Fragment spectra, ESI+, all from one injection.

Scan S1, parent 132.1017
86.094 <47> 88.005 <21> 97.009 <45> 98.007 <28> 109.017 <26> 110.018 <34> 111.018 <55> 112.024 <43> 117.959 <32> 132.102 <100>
Tentative composition C6H14NO2+. Some main peaks are unassigned, so the spectrum may be mixed. RT 756 s.

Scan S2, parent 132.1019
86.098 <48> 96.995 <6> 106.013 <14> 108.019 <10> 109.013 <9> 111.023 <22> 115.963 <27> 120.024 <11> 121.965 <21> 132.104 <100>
Composition C6H14NO2+; not identified further. This scan alone may not settle the call. RT 758 s.

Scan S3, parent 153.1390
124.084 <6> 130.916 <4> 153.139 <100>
Tentative composition C9H17N2+. This scan alone may not settle the call. RT 759 s.

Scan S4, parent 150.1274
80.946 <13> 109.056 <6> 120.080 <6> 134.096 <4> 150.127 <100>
Composition C10H16N+; not identified further. RT 764 s.

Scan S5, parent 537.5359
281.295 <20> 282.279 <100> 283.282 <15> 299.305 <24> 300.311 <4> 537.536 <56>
[M+H]+ of C34H68N2O2; a weak lead is N-[2-(hexadecanoylamino)ethyl]hexadecanamide, CCCCCCCCCCCCCCCC(=O)NCCNC(=O)CCCCCCCCCCCCCCC or something close to it. Likely class: Fatty Acyls. RT 765 s.
Peaks: 281.295: C18H37N2+ | 282.279: C18H36NO+ | 299.305: C18H39N2O+ | 537.536: C34H69N2O2+ precursor
Structure candidates for C34H68N2O2 [M+H]+, most likely first: N-[2-(hexadecanoylamino)ethyl]hexadecanamide, CCCCCCCCCCCCCCCC(=O)NCCNC(=O)CCCCCCCCCCCCCCC: 0.40 | something else: 0.60

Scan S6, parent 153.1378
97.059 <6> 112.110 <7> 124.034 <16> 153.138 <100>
Tentative composition C9H17N2+. This scan alone may not settle the call. RT 766 s.

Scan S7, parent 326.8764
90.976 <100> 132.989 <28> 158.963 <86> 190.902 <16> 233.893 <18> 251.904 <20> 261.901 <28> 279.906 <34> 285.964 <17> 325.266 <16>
No confident formula. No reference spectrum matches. RT 773 s.

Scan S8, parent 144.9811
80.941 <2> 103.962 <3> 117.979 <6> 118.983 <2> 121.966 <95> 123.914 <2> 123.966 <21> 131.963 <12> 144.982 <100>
Reads as inorganic or metal-containing ion. RT 783 s.

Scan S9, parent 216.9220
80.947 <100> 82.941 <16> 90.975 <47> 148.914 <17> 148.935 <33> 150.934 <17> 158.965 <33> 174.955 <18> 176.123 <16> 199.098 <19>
Reads as inorganic or metal-containing ion. RT 783 s.

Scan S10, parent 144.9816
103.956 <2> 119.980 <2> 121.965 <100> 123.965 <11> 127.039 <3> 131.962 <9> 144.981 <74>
Reads as inorganic or metal-containing ion. RT 785 s.

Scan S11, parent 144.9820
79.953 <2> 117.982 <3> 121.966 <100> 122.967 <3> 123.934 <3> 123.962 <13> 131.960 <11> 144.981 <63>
Reads as inorganic or metal-containing ion. RT 786 s.

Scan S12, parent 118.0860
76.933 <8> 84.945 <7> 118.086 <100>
Tentative composition C5H12NO2+. This scan alone may not settle the call. RT 787 s.

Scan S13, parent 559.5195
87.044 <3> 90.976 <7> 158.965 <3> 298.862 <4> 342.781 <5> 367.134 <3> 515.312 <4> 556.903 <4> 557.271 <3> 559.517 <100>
No confident formula. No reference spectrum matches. RT 789 s.

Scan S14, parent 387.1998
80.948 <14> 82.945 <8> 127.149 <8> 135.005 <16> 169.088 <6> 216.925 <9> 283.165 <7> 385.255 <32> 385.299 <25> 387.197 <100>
No confident formula. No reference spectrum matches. RT 792 s.

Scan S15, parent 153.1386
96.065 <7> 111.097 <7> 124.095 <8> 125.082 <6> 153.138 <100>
Tentative composition C9H17N2+. RT 794 s.

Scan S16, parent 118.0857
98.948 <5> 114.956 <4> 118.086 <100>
Tentative composition C5H12NO2+. RT 796 s.

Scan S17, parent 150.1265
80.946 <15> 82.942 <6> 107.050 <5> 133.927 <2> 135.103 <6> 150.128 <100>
Tentative composition C10H16N+. This scan alone may not settle the call. RT 797 s.

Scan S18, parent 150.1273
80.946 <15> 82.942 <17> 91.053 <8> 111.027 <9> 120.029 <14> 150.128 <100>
Tentative composition C10H16N+. RT 798 s.

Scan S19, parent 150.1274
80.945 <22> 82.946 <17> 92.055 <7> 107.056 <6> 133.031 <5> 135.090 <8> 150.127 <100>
Composition C10H16N+; not identified further. This scan alone may not settle the call. RT 801 s.

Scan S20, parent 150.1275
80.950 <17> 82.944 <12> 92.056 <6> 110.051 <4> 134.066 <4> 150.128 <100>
Tentative composition C10H16N+. RT 805 s.

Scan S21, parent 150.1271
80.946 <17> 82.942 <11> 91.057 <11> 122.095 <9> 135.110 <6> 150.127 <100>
Tentative composition C10H16N+. RT 806 s.

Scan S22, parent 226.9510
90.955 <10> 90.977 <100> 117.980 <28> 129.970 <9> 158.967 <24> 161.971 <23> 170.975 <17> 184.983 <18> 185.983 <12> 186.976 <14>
Reads as inorganic or metal-containing ion. This scan alone may not settle the call. RT 817 s.

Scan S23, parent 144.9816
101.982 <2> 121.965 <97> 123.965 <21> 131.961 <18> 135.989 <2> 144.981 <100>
Reads as inorganic or metal-containing ion. RT 819 s.

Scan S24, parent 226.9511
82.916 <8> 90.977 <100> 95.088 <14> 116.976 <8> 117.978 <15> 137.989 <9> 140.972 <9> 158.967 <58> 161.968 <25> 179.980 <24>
Reads as inorganic or metal-containing ion. RT 819 s.

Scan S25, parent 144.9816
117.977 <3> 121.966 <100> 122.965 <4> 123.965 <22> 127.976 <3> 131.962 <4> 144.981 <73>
Reads as inorganic or metal-containing ion. RT 820 s.

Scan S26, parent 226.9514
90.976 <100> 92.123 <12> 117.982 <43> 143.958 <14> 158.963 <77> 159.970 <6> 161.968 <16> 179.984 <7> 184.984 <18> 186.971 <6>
Reads as inorganic or metal-containing ion. RT 820 s.

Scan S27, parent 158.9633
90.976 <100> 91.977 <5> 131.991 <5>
Reads as salt cluster ion (C2H2O4Na3+). This scan alone may not settle the call. RT 825 s.

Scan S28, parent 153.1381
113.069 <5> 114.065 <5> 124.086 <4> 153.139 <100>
Tentative composition C9H17N2+. This scan alone may not settle the call. RT 836 s.

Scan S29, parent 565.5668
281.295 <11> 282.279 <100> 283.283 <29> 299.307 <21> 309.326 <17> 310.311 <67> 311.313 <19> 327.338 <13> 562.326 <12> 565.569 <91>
Tentative composition C36H73N2O2+. RT 841 s.
Peaks: 281.295: C18H37N2+ | 282.279: C18H36NO+ | 299.307: C18H39N2O+ | 309.326: C20H41N2+ | 310.311: C20H40NO+ | 327.338: C20H43N2O+ | 565.569: C36H73N2O2+ precursor
Structure candidates for C36H72N2O2 [M+H]+, most likely first: N-[2-(hexadecanoylamino)ethyl]octadecanamide, CCCCCCCCCCCCCCCCCC(=O)NCCNC(=O)CCCCCCCCCCCCCCC: 0.21 | N-[4-(hexadecanoylamino)butyl]hexadecanamide, CCCCCCCCCCCCCCCC(=O)NCCCCNC(=O)CCCCCCCCCCCCCCC: 0.10 | something else: 0.69

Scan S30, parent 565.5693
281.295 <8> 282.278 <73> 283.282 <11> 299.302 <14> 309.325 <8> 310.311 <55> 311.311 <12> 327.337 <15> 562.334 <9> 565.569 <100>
[M+H]+ of C36H72N2O2; probably N-[2-(hexadecanoylamino)ethyl]octadecanamide, CCCCCCCCCCCCCCCCCC(=O)NCCNC(=O)CCCCCCCCCCCCCCC or a near isomer. Likely class: Fatty Acyls. This scan alone may not settle the call. RT 842 s.
Peaks: 281.295: C18H37N2+ | 282.278: C18H36NO+ | 309.325: C20H41N2+ | 310.311: C20H40NO+ | 327.337: C20H43N2O+ | 565.569: C36H73N2O2+ precursor
Structure candidates for C36H72N2O2 [M+H]+, most likely first: N-[2-(hexadecanoylamino)ethyl]octadecanamide, CCCCCCCCCCCCCCCCCC(=O)NCCNC(=O)CCCCCCCCCCCCCCC: 0.74 | something else: 0.26

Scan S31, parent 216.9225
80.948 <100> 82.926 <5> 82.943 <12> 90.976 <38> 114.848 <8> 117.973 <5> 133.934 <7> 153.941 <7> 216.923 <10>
Reads as salt cluster ion (C2O2ClF3Na3+). RT 847 s.

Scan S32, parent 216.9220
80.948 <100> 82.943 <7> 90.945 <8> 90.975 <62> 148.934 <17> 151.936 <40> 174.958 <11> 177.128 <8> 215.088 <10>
Reads as inorganic or metal-containing ion. RT 849 s.

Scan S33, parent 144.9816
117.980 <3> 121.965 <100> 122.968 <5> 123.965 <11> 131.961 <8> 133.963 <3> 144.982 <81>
Reads as inorganic or metal-containing ion. RT 849 s.

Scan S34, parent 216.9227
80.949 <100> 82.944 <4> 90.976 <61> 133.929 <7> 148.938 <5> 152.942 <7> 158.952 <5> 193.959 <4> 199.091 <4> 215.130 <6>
Reads as salt cluster ion (C2H2O4ClNa4+). RT 850 s.

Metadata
Sample origin: Mus musculus
Mass spectrometer: Bruker impact HD (Q-TOF)
Time: embryonic day 17.5
Project: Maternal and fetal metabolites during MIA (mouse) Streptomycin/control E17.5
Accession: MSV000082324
